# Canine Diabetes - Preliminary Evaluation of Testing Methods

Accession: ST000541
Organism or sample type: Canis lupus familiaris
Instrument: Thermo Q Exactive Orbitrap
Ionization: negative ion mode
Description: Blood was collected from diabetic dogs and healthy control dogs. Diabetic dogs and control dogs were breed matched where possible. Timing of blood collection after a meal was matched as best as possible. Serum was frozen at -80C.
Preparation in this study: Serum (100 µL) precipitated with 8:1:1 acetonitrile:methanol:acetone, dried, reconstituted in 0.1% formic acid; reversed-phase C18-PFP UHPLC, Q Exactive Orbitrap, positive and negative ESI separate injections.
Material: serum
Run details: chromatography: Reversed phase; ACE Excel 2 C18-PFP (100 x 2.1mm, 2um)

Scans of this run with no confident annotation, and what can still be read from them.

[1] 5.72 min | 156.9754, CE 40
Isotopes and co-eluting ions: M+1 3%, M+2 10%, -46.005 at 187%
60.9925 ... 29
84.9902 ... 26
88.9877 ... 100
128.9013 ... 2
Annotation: Likely magnesium adduct ion: MgC5H2O3Na-. Confidence 0.51.

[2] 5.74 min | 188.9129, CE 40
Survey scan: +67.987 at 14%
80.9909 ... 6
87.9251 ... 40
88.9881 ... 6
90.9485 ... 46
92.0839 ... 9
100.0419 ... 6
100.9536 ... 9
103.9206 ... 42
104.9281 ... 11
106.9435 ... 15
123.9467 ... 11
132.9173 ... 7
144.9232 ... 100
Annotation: Reads as inorganic or metal-containing ion. Confidence 0.80.

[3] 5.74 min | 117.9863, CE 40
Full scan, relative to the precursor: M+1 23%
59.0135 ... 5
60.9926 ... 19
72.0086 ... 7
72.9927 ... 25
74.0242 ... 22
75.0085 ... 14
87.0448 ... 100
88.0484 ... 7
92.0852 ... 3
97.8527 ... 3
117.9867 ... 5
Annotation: Composition C3HO5-; not identified further. What was isolated is the M+1 isotope of that ion.

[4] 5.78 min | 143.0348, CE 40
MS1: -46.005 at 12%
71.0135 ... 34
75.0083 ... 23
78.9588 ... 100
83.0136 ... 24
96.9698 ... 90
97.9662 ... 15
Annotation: Composition C6H7O4-; not identified further. Much of the strong signal is not assigned to this ion.

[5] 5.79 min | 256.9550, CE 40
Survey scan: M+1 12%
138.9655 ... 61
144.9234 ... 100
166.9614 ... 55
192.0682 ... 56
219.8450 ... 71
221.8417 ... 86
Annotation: Reads as inorganic or metal-containing ion. Confidence 0.80.

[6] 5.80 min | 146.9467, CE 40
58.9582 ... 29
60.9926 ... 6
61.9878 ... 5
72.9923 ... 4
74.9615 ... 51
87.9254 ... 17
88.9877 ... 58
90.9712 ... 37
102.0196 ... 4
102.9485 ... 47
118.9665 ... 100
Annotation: Reads as inorganic or metal-containing ion. Confidence 0.80. The spectrum may be mixed.

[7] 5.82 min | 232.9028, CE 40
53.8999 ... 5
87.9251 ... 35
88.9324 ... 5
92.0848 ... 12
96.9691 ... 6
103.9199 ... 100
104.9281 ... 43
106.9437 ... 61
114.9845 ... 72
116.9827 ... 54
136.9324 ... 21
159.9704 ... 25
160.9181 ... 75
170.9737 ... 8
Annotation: Reads as inorganic or metal-containing ion. Confidence 0.80.

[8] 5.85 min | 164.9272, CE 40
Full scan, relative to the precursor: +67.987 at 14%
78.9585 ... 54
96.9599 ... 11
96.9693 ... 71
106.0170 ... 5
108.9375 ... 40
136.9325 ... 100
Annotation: Reads as inorganic or metal-containing ion. Confidence 0.80.

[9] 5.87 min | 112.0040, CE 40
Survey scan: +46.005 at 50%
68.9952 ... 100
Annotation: C4H2NO3-; most likely C4H3NO3 as [M-H]-. No structure assigned. Much of the strong signal is not assigned to this ion.

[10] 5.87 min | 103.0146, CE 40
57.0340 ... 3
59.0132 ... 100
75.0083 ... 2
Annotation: Tentative composition C2H3N2O3-. This ion alone may not settle the call. The spectrum may be mixed.

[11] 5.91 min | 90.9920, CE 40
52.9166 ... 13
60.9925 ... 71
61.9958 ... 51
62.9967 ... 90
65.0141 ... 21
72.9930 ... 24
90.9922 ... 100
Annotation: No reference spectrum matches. No formula scored well. Losses from the precursor: CO to 62.9967. The spectrum may be mixed.

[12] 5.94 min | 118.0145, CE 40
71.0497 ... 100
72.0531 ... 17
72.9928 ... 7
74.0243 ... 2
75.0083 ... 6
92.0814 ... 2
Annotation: Tentative composition C3H4NO4-. Much of the strong signal is not assigned to this ion. The spectrum may be mixed.

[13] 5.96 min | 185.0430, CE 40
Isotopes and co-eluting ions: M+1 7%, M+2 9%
71.0497 ... 42 C4H7O- (C2H3NaO4 lost)
72.9928 ... 3
88.9878 ... 2
92.0832 ... 3
117.0558 ... 100 C5H9O3- (CHNaO2 lost)
Annotation: C6H10NaO5-; most likely C5H10O3 as [M-H+HCOONa]-. No structure assigned. This ion alone may not settle the call. Confidence 0.81.

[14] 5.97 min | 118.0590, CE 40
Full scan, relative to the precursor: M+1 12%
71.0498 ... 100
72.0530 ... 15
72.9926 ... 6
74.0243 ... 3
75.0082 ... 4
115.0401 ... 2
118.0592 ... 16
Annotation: Composition C5H9O3-; not identified further. What was isolated is the M+1 isotope of that ion. Confidence 0.98.

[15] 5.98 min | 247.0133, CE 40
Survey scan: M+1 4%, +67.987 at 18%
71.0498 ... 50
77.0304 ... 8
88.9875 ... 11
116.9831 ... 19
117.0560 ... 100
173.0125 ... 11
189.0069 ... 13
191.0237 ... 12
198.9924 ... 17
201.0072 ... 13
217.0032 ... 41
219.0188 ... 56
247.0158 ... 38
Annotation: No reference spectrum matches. No formula scored well. Losses from the precursor: CO to 219.0188, CH2O to 217.0032, CH2O2 to 201.0072, C2H2O3 to 173.0125.
